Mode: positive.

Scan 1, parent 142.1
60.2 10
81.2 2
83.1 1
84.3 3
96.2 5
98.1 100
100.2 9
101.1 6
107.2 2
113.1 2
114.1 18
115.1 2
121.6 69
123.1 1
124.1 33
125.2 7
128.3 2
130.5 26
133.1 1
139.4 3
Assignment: Ion formula probably C6H12N3O+. This scan alone may not settle the call. Retention 14.7 min. Energy setting: 35.

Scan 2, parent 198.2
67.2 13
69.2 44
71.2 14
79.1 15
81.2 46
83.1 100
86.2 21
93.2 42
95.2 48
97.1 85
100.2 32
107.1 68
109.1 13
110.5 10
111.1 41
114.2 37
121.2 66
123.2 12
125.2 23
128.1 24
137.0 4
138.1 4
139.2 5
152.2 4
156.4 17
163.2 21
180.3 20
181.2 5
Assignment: Ion formula probably C12H24NO+. The call may need more than this one scan. Retention 14.7 min. Energy setting: 35.

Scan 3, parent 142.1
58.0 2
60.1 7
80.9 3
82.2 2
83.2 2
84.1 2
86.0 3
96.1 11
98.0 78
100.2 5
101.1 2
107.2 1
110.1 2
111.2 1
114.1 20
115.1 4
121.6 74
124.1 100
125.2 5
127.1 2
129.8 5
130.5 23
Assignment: Ion formula probably C6H12N3O+. The call may need more than this one scan. Retention 14.9 min. Energy setting: 35.

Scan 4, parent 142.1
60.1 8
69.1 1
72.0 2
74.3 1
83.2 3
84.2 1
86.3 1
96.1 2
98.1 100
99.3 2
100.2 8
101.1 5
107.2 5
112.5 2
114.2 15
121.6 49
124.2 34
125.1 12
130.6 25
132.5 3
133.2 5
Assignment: Ion formula probably C6H12N3O+. The call may need more than this one scan. Retention 15.0 min. Energy setting: 35.

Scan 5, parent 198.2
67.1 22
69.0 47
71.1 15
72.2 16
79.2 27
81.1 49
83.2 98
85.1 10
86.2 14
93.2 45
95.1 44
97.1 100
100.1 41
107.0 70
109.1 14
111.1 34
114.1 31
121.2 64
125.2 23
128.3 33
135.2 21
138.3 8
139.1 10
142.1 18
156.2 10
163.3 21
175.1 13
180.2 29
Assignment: Ion formula probably C12H24NO+. The call may need more than this one scan. Retention 15.1 min. Energy setting: 35.

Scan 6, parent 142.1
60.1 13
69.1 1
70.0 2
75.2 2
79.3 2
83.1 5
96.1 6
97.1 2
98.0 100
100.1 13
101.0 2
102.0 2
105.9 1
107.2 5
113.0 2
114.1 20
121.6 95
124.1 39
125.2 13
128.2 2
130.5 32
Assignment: Ion formula probably C6H12N3O+. The call may need more than this one scan. Retention 15.0 min. Energy setting: 35.

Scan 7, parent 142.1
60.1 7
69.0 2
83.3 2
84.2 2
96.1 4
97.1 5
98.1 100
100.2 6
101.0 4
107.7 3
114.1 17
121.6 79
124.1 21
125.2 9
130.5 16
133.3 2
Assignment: Ion formula probably C6H12N3O+. This scan alone may not settle the call. Retention 14.8 min. Energy setting: 35.

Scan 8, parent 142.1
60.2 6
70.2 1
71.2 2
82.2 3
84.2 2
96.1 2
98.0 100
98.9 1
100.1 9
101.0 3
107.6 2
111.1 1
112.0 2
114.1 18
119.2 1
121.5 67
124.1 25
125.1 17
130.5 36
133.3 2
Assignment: Ion formula probably C6H12N3O+. This scan alone may not settle the call. Retention 14.8 min. Energy setting: 35.

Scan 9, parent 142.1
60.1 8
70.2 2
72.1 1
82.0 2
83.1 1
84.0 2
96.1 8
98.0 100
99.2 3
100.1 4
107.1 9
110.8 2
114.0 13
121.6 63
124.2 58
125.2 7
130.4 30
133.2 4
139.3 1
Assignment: Ion formula probably C6H12N3O+. The call may need more than this one scan. Retention 15.0 min. Energy setting: 35.

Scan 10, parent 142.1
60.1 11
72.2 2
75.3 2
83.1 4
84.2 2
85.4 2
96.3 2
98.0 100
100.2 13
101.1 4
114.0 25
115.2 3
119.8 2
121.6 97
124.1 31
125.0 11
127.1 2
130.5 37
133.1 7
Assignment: Ion formula C6H12N3O+; adduct and structure open. This scan alone may not settle the call. Retention 15.1 min. Energy setting: 35.

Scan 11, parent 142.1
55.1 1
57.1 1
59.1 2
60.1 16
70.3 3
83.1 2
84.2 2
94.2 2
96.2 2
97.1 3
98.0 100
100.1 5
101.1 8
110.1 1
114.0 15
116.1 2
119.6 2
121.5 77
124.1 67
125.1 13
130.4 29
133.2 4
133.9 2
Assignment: Ion formula probably C6H12N3O+. The call may need more than this one scan. Retention 14.9 min. Energy setting: 35.

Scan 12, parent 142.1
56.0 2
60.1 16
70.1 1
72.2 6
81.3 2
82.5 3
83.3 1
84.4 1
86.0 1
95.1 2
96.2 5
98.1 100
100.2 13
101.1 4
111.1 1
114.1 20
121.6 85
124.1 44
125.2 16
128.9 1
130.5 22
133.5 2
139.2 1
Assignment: Ion formula probably C6H12N3O+. The call may need more than this one scan. Retention 14.8 min. Energy setting: 35.

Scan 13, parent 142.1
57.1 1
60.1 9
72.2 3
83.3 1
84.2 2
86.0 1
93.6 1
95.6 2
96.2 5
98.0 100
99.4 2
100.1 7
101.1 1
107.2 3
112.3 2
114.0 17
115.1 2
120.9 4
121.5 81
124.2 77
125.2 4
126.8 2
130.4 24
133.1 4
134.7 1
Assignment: Ion formula probably C6H12N3O+. The call may need more than this one scan. Retention 14.9 min. Energy setting: 35.

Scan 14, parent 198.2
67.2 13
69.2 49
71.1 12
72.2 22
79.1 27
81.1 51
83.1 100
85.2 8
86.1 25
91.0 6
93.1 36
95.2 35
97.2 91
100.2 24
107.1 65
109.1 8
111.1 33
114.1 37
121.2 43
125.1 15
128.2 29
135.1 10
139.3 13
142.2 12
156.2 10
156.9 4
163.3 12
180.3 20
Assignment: Ion formula probably C12H24NO+. The call may need more than this one scan. Retention 14.8 min. Energy setting: 35.

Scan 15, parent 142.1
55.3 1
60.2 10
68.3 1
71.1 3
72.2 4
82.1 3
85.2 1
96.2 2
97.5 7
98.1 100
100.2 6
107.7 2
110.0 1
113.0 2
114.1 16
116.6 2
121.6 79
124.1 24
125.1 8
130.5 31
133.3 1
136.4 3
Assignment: Ion formula probably C6H12N3O+. This scan alone may not settle the call. Retention 14.7 min. Energy setting: 35.

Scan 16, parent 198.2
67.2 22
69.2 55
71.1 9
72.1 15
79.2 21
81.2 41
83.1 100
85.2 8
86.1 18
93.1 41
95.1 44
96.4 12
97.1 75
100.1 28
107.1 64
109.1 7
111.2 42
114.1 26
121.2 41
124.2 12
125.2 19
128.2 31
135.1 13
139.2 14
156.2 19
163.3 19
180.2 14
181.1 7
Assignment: Ion formula probably C12H24NO+. The call may need more than this one scan. Retention 14.8 min. Energy setting: 35.

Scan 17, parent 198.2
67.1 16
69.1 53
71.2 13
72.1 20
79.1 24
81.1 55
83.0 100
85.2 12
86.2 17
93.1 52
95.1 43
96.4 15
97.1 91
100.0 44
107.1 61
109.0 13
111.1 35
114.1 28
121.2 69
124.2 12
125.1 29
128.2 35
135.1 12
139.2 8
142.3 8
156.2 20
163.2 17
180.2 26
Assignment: Ion formula probably C12H24NO+. The call may need more than this one scan. Retention 14.9 min. Energy setting: 35.

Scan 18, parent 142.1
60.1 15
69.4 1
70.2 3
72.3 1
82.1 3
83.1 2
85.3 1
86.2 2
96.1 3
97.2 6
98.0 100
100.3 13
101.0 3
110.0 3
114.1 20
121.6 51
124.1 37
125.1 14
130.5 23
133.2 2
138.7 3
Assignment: Ion formula probably C6H12N3O+. The call may need more than this one scan. Retention 15.1 min. Energy setting: 35.

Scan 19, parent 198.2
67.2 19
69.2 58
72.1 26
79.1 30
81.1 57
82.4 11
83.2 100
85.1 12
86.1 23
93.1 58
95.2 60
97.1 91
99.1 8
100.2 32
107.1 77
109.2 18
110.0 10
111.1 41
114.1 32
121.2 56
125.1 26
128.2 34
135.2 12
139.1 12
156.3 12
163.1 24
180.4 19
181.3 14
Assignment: Ion formula probably C12H24NO+. The call may need more than this one scan. Retention 14.7 min. Energy setting: 35.

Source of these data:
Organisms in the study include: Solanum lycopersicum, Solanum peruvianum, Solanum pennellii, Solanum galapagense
Mass spectrometer: LTQ-FT (Thermo Fisher Scientific)
Sample: tissue: fruit; cultivar: Furikoma; organism: Solanum lycopersicum
Data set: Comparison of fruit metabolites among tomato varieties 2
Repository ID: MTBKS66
